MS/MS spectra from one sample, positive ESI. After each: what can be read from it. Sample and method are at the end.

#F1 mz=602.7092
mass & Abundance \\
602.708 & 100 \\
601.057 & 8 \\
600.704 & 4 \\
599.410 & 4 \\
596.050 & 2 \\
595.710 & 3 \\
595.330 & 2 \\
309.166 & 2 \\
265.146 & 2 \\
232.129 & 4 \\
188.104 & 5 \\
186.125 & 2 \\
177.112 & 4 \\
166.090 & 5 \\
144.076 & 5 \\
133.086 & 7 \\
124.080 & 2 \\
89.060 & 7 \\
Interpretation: Small ions: 144.076 C5H10N3O2+, 133.086 C6H13O3+, 89.060 C4H9O2+. Observed at 7.2 min.

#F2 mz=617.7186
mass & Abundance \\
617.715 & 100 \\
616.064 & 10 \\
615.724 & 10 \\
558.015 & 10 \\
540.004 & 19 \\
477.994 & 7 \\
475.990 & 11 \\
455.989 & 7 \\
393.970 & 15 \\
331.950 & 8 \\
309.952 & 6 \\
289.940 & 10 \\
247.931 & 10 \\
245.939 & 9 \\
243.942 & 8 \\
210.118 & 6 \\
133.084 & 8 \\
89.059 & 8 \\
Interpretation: Likely inorganic or metal-containing ion. Confidence 0.80. Observed at 7.2 min.

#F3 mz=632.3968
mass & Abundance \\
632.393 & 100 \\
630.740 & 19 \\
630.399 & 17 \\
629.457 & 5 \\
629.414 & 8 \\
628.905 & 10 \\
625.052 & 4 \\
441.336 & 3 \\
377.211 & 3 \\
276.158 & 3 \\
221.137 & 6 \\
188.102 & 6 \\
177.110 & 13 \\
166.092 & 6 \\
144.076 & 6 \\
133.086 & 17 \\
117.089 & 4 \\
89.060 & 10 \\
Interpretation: Small ions: 144.076 C5H10N3O2+, 133.086 C6H13O3+. Observed at 7.2 min.

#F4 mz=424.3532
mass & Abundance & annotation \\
424.355 & 100 & C24H46N3O3+ (precursor) \\
396.355 & 5 &  \\
310.312 & 9 &  \\
159.096 & 8 &  \\
158.092 & 82 & C6H12N3O2+ \\
142.062 & 3 &  \\
141.065 & 34 & C6H9N2O2+ \\
130.098 & 24 & C5H12N3O+ \\
114.072 & 9 &  \\
113.072 & 28 &  \\
Interpretation: Tentative composition C24H46N3O3+. This scan alone may not settle the call. Confidence 0.89. Observed at 7.2 min.

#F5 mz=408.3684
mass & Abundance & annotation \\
408.364 & 4 & C22H50NO5+ (precursor) \\
392.347 & 21 &  \\
391.342 & 100 & C22H47O5+ (NH3 lost) \\
348.315 & 6 &  \\
347.315 & 29 & C20H43O4+ (C2H7NO lost) \\
285.275 & 4 &  \\
195.124 & 18 &  \\
177.110 & 4 &  \\
151.096 & 7 & C6H15O4+ \\
133.083 & 13 &  \\
89.059 & 24 &  \\
85.103 & 5 &  \\
Interpretation: [M+NH4]+ of C22H46O5; a weak lead is 2-[2-[2-(2-tetradecoxyethoxy)ethoxy]ethoxy]ethanol, CCCCCCCCCCCCCCOCCOCCOCCOCCO or something close to it. Likely class: Organooxygen compounds. Confidence 0.61. Observed at 7.2 min.
Ranked candidates for C22H46O5 [M+NH4]+: 2-[2-[2-(2-tetradecoxyethoxy)ethoxy]ethoxy]ethanol, CCCCCCCCCCCCCCOCCOCCOCCOCCO, p=0.61; none of these, p=0.39

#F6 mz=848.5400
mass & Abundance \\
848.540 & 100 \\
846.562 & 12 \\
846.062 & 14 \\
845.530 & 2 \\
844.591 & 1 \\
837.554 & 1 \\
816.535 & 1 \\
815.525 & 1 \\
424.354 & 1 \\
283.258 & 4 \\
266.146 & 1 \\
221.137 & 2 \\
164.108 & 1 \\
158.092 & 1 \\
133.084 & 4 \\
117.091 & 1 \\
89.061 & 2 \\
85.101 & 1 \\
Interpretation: Small ions: 158.092 C6H12N3O2+, 117.091 C6H13O2+, 85.101 C6H13+. Observed at 7.2 min.

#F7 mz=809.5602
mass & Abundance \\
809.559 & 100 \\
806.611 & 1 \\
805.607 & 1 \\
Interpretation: Tentative composition C40H82NaO14+. Another ion of the same compound would help confirm this. Observed at 7.0 min.

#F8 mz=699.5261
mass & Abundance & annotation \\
699.527 & 100 & C36H75O12+ (precursor) \\
503.306 & 15 & C22H47O12+ (C14H28 lost) \\
397.242 & 5 & C18H37O9+ \\
373.331 & 4 & C22H45O4+ \\
329.303 & 16 & C20H41O3+ \\
309.196 & 4 &  \\
286.280 & 5 &  \\
285.279 & 23 & C18H37O2+ \\
265.164 & 7 & C12H25O6+ \\
221.137 & 13 & C10H21O5+ \\
177.111 & 25 &  \\
175.099 & 4 &  \\
161.115 & 5 &  \\
133.085 & 46 & C6H13O3+ \\
117.090 & 9 &  \\
90.062 & 5 &  \\
89.060 & 51 & C4H9O2+ \\
85.102 & 6 & C6H13+ \\
Interpretation: C36H75O12+; most likely C36H74O12 as [M+H]+. No structure assigned. This scan alone may not settle the call. Confidence 0.70. Observed at 7.0 min.
Ranked candidates for C36H74O12 [M+H]+: CCCCCCCCCCCCCCOCCOCCOCCOCCOCCOCCOCCOCCOCCOCCOCCO, p=0.10; CCCCCCCCCCCCOCCCCOCCOCCOCCOCCOCCOCCOCCOCCOCCOCCO, p=0.03; none of these, p=0.87

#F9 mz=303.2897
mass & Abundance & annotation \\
295.240 & 3 &  \\
286.682 & 5 &  \\
249.181 & 5 &  \\
155.134 & 4 &  \\
142.167 & 4 &  \\
141.162 & 3 &  \\
136.104 & 5 &  \\
127.148 & 7 & C9H19+ (C9H20O3 lost) \\
125.024 & 4 &  \\
114.136 & 7 &  \\
108.071 & 3 &  \\
107.070 & 100 & C4H11O3+ (C14H28 lost) \\
99.116 & 9 & C7H15+ \\
93.067 & 4 &  \\
89.060 & 75 &  \\
88.884 & 3 &  \\
85.101 & 32 & C6H13+ \\
83.084 & 4 &  \\
Interpretation: Tentative composition C18H39O3+. This scan alone may not settle the call. Confidence 0.77. Observed at 7.2 min.
Ranked candidates for C18H38O3 [M+H]+: 2-(2-tetradecoxyethoxy)ethanol, CCCCCCCCCCCCCCOCCOCCO, p=0.10; 2-methoxy-3-tetradecoxypropan-1-ol, CCCCCCCCCCCCCCOCC(CO)OC, p=0.06; 2-(2-tetradecan-4-yloxyethoxy)ethanol, CCCCCCCCCCC(CCC)OCCOCCO, p=0.05; 2-(2-tetradecan-7-yloxyethoxy)ethanol, CCCCCCCC(CCCCCC)OCCOCCO, p=0.03; 2-[2-(8-ethyldodecan-6-yloxy)ethoxy]ethanol, CCCCCC(CC(CC)CCCC)OCCOCCO, p=0.03; none of these, p=0.73

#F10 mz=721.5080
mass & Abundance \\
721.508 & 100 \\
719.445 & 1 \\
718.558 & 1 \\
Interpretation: Tentative composition C36H74NaO12+. Another ion of the same compound would help confirm this. Observed at 7.0 min.

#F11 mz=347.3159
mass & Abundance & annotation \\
347.312 & 16 & C20H43O4+ (precursor) \\
197.224 & 5 &  \\
152.097 & 9 &  \\
151.096 & 100 & C6H15O4+ (C14H28 lost) \\
133.085 & 35 &  \\
127.147 & 5 &  \\
113.132 & 5 & C8H17+ \\
111.117 & 6 & C8H15+ \\
107.069 & 9 & C4H11O3+ \\
99.117 & 6 & C7H15+ \\
90.062 & 6 &  \\
89.060 & 74 &  \\
85.101 & 13 & C6H13+ \\
Interpretation: [M+H]+ of C20H42O4; probably 2-[2-(2-tetradecoxyethoxy)ethoxy]ethanol, CCCCCCCCCCCCCCOCCOCCOCCO or a near isomer. Likely class: Organooxygen compounds. Confidence 0.72. Observed at 7.2 min.
Ranked candidates for C20H42O4 [M+H]+: 2-[2-(2-tetradecoxyethoxy)ethoxy]ethanol, CCCCCCCCCCCCCCOCCOCCOCCO, p=0.72; none of these, p=0.28

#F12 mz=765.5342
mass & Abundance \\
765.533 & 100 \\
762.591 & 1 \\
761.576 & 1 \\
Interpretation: Tentative composition C38H78NaO13+. Another ion of the same compound would help confirm this. Observed at 7.0 min.

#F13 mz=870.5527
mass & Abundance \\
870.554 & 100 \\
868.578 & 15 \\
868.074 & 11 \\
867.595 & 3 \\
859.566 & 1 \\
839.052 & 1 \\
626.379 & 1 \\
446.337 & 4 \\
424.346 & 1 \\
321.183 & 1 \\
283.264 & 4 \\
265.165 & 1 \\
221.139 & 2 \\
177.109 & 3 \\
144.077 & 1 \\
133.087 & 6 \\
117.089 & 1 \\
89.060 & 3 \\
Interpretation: Small ions: 144.077 C5H10N3O2+, 89.060 C4H9O2+. Observed at 7.2 min.

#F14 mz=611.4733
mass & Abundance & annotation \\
611.473 & 100 & C32H67O10+ (precursor) \\
567.446 & 5 & C30H63O9+ (C2H4O lost) \\
415.256 & 20 &  \\
329.304 & 20 & C20H41O3+ \\
309.191 & 6 & C14H29O7+ \\
285.278 & 19 & C18H37O2+ \\
265.166 & 11 &  \\
241.251 & 7 &  \\
221.138 & 20 & C10H21O5+ \\
197.225 & 6 &  \\
177.112 & 44 & C8H17O4+ \\
134.088 & 6 &  \\
133.086 & 71 & C6H13O3+ \\
117.091 & 10 & C6H13O2+ \\
113.133 & 6 & C8H17+ \\
99.117 & 5 & C7H15+ \\
89.060 & 58 & C4H9O2+ \\
85.102 & 9 & C6H13+ \\
Interpretation: [M+H]+ of C32H66O10; probably CCCCCCCCCCCCCCOCCOCCOCCOCCOCCOCCOCCOCCOCCO or a near isomer. Likely class: Organooxygen compounds. Confidence 0.72. Observed at 7.0 min.
Ranked candidates for C32H66O10 [M+H]+: CCCCCCCCCCCCCCOCCOCCOCCOCCOCCOCCOCCOCCOCCO, p=0.72; none of these, p=0.28

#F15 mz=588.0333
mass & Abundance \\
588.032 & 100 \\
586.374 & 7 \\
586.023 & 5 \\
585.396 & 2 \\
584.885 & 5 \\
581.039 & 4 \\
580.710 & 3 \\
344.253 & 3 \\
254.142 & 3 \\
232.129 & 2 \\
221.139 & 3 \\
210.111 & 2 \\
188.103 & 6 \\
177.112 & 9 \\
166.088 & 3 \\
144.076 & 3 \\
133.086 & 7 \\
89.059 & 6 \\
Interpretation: Small ions: 133.086 C6H13O3+, 89.059 C4H9O2+. Observed at 7.2 min.
